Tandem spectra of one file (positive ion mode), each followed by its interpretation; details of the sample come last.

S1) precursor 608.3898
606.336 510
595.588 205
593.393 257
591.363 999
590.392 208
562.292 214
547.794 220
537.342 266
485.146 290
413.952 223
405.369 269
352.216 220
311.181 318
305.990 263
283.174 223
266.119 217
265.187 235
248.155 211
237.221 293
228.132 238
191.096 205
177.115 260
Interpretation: Best ion formula, uncertain: C26H58NO14+. This scan alone may not settle the call. RT = 180 s

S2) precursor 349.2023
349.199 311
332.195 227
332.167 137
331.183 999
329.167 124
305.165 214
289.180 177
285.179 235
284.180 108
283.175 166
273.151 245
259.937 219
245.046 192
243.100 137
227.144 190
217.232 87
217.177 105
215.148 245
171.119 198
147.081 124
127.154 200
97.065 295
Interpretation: Ion formula C20H29O5+; adduct and structure open. This scan alone may not settle the call. Much of the strong signal is not assigned to this ion. RT = 240 s

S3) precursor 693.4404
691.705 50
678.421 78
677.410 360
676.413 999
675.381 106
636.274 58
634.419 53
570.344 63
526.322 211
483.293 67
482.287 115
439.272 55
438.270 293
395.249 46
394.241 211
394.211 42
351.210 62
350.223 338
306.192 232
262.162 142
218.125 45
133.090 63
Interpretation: Best ion formula, uncertain: C30H65N2O15+. This ion alone may not settle the call. Estimated probability 0.78. RT = 180 s.
Peaks:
  677.410: C29H61N2O15+ (CH4 lost)
  676.413: C30H62NO15+ (NH3 lost)
  306.192: C14H28NO6+

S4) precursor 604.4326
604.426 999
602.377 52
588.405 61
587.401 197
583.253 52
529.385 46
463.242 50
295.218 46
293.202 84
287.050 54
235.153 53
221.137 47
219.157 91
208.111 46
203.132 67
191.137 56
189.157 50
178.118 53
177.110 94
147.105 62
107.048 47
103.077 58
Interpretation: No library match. No confident formula. Losses from the precursor: NH3 to 587.401. Small ions: 103.077 C5H11O2+. RT = 238 s

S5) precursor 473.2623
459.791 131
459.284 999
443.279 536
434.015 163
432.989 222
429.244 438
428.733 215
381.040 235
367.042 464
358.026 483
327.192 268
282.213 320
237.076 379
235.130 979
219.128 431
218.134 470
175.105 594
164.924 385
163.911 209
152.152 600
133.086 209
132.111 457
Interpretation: Best ion formula, uncertain: C20H41O12+. This scan alone may not settle the call. Much of the strong signal is not assigned to this ion. RT = 165 s

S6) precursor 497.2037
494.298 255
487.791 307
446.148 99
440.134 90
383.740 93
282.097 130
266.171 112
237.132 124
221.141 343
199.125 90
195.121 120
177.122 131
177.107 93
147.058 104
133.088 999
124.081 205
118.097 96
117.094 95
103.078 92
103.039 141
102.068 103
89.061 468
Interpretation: Best ion formula, uncertain: C22H34NaO11+. This ion alone may not settle the call. Much of the strong signal is not assigned to this ion. RT = 206 s

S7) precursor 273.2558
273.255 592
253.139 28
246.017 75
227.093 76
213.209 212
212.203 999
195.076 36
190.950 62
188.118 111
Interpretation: Best ion formula, uncertain: C15H33N2O2+. This scan alone may not settle the call. Estimated probability 0.88. RT = 245 s.
Peaks:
  273.255: C15H33N2O2+ (precursor)
  212.203: C13H26NO+ (C2H7NO lost)

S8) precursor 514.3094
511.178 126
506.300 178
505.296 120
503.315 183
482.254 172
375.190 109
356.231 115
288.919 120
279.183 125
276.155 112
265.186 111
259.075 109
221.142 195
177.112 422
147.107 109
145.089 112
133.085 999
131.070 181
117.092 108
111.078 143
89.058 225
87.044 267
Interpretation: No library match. No confident formula. Small ions: 89.058 C4H9O2+, 87.044 C4H7O2+. RT = 208 s

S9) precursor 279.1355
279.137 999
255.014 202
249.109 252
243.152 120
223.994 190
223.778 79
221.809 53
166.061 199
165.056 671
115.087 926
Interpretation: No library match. Formula candidates: C14H19N2O4+ (score 0.10, explains 61%). Small ions: 115.087 C5H11N2O+. RT = 170 s

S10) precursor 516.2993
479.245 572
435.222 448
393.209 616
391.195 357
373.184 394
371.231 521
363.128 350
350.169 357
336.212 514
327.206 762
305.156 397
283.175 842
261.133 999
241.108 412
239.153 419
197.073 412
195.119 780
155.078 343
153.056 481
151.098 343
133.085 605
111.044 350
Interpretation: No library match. No confident formula. RT = 194 s

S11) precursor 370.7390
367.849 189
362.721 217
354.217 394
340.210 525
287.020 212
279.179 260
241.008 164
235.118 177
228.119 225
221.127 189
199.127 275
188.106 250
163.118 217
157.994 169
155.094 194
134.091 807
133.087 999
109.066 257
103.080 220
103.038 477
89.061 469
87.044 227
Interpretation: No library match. No confident formula. Small ions: 103.038 C4H7O3+, 89.061 C4H9O2+, 87.044 C4H7O2+. RT = 190 s

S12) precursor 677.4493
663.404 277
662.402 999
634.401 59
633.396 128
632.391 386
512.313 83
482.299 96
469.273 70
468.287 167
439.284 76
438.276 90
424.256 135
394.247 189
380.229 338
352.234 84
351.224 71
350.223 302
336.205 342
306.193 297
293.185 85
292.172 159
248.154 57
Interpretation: Best ion formula, uncertain: C36H61N4O8+. Estimated probability 0.58. RT = 176 s.
Structure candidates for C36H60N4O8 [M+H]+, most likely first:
  COCCOCCOCCOCCOCCOCCNC(=O)CN1CC2(CCC(c3ccccc3)(N(C)C)CC2)N(CC2CCC2)C1=O: 18%
  not listed: 82%
Peaks:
  632.391: C34H54N3O8+ (C2H7N lost)
  380.229: C17H34NO8+
  352.234: C16H34NO7+
  350.223: C22H28N3O+
  293.185: C16H25N2O3+

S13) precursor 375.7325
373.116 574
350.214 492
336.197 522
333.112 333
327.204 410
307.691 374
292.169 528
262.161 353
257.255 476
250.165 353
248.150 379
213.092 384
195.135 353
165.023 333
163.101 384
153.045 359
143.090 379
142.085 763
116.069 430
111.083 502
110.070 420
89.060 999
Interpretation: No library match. No confident formula. Small ions: 116.069 C5H10NO2+, 89.060 C4H9O2+. RT = 185 s

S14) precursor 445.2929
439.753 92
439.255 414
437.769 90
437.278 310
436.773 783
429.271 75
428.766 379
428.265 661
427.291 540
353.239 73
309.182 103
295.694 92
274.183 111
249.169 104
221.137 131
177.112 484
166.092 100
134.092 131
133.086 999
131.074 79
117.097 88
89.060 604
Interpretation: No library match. No confident formula. Losses from the precursor: NH3 to 428.265. Small ions: 89.060 C4H9O2+. RT = 198 s

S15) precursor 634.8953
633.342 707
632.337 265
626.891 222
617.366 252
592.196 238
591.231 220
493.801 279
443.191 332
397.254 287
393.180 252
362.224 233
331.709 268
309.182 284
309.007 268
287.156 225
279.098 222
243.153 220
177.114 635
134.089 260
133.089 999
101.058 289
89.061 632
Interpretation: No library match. No confident formula. Small ions: 89.061 C4H9O2+. RT = 219 s

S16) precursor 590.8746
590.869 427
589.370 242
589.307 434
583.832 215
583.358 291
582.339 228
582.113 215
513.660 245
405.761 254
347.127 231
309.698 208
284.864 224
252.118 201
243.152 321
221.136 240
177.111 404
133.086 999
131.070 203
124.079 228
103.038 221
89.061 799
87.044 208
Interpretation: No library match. No confident formula. Small ions: 103.038 C4H7O3+, 89.061 C4H9O2+, 87.044 C4H7O2+. RT = 216 s

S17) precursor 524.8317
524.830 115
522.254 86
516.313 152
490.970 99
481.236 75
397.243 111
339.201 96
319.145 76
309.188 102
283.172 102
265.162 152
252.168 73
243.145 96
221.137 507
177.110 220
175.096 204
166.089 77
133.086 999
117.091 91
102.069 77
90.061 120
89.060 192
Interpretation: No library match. No confident formula. Small ions: 89.060 C4H9O2+. RT = 209 s

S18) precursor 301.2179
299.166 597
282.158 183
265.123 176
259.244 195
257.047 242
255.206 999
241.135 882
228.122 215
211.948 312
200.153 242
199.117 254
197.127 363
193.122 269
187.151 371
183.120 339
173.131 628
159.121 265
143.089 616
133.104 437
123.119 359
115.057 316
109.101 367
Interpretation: Best ion formula, uncertain: C20H29O2+. This scan alone may not settle the call. Much of the strong signal is not assigned to this ion. RT = 257 s

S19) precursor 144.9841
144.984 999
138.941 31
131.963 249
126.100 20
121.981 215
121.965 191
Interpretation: Best ion formula, uncertain: C5H2N2NaS+. RT = 222 s

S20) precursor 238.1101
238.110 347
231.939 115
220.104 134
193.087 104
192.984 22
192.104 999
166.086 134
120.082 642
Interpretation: Ion formula C12H16NO4+; adduct and structure open. This scan alone may not settle the call. RT = 171 s

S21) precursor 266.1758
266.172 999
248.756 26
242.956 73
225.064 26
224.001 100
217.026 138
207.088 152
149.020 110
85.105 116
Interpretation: Best ion formula, uncertain: C15H24NO3+. This scan alone may not settle the call. RT = 244 s

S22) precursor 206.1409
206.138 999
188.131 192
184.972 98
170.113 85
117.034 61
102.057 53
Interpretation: Best ion formula, uncertain: C9H20NO4+. This scan alone may not settle the call. RT = 204 s

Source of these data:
Source: Homo sapiens
Mass spectrometer: maXis
Preparation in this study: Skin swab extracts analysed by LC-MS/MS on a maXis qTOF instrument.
Material: skin swab extract
Project: skin swabs
Accession: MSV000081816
